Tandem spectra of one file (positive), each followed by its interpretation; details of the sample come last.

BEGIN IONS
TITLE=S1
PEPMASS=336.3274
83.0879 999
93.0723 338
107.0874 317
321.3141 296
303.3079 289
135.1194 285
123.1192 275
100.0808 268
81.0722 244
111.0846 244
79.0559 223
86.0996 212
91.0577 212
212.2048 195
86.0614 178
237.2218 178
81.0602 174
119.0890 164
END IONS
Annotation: Ion formula probably C22H42NO+. Much of the strong signal is not assigned to this ion. RT 353 s.

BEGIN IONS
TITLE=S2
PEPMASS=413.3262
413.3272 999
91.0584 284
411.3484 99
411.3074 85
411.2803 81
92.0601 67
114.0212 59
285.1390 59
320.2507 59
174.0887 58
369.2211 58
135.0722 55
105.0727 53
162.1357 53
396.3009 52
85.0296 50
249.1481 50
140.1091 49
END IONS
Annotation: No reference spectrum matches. No formula scored well. Losses from the precursor: NH3 to 396.3009. Fragments with one fitting formula: 85.0296 C4H5O2+. RT 336 s.

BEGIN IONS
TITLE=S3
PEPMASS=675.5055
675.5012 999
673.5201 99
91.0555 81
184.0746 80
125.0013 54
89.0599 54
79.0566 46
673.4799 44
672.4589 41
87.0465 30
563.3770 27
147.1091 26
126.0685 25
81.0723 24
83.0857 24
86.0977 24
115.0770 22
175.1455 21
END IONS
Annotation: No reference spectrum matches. No formula scored well. Fragments with one fitting formula: 115.0770 C6H11O2+, 89.0599 C4H9O2+, 86.0977 C5H12N+, 83.0857 C6H11+. Often a marker: 89.0599 (polyethylene glycol unit); isomers are possible. RT 342 s.

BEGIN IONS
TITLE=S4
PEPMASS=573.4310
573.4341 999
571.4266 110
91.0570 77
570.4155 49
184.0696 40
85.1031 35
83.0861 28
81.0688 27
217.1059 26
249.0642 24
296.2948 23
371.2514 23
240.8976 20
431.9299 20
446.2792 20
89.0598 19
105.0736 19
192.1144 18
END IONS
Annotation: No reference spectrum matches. No formula scored well. Fragments with one fitting formula: 89.0598 C4H9O2+, 83.0861 C6H11+. Often a marker: 89.0598 (polyethylene glycol unit); isomers are possible. RT 335 s.

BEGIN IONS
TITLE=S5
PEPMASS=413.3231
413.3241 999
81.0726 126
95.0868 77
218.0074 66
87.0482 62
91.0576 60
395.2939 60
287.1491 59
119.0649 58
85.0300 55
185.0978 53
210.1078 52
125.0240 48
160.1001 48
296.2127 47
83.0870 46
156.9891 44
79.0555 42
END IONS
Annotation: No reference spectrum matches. No formula scored well. Fragments with one fitting formula: 95.0868 C7H11+, 85.0300 C4H5O2+, 83.0870 C6H11+, 79.0555 C6H7+. RT 248 s.

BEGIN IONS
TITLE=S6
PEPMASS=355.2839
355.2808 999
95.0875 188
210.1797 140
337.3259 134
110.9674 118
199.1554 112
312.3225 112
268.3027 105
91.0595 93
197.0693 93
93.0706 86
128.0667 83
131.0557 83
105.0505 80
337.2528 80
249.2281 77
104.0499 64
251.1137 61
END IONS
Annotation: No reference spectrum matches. No formula scored well. Fragments with one fitting formula: 104.0499 C7H6N+, 93.0706 C7H9+. RT 342 s.

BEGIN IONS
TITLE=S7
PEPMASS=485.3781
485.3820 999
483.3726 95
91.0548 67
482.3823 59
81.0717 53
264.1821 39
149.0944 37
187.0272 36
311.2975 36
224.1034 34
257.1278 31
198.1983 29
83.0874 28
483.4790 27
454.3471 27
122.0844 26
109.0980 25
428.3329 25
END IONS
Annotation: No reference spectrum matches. No formula scored well. Fragments with one fitting formula: 91.0548 C7H7+. Often a marker: 91.0548 (benzyl or tropylium); isomers are possible. RT 346 s.

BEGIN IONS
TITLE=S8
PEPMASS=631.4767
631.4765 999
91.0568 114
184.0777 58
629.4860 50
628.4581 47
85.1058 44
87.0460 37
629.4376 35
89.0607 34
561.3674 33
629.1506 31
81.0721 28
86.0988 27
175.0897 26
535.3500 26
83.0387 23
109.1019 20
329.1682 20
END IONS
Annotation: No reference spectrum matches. No formula scored well. Fragments with one fitting formula: 109.1019 C8H13+, 89.0607 C4H9O2+. Often a marker: 89.0607 (polyethylene glycol unit); isomers are possible. RT 341 s.

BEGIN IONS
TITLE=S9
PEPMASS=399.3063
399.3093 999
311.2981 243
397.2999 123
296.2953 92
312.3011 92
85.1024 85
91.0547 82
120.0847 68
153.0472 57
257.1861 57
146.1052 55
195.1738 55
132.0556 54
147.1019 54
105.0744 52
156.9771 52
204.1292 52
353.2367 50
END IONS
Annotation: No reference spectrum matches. No formula scored well. Fragments with one fitting formula: 91.0547 C7H7+, 85.1024 C6H13+. Often a marker: 91.0547 (benzyl or tropylium); isomers are possible. RT 323 s.

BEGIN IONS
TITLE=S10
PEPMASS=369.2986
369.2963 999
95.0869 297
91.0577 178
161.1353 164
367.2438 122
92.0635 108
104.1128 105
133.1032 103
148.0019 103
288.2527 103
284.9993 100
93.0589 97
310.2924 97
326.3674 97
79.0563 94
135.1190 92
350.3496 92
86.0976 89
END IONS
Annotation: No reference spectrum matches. No formula scored well. Fragments with one fitting formula: 95.0869 C7H11+, 86.0976 C5H12N+. Often a marker: 86.0976 (leucine or isoleucine immonium); isomers are possible. RT 303 s.

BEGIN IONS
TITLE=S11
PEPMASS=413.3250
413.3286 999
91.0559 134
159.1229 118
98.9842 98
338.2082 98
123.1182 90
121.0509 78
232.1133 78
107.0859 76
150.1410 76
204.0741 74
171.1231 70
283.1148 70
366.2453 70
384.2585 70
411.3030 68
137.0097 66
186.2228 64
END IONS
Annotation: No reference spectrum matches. No formula scored well. Fragments with one fitting formula: 159.1229 C6H15N4O+, 123.1182 C9H15+, 107.0859 C8H11+. RT 270 s.

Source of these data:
Species: Mus musculus
Mass spectrometer: maXis
Sample: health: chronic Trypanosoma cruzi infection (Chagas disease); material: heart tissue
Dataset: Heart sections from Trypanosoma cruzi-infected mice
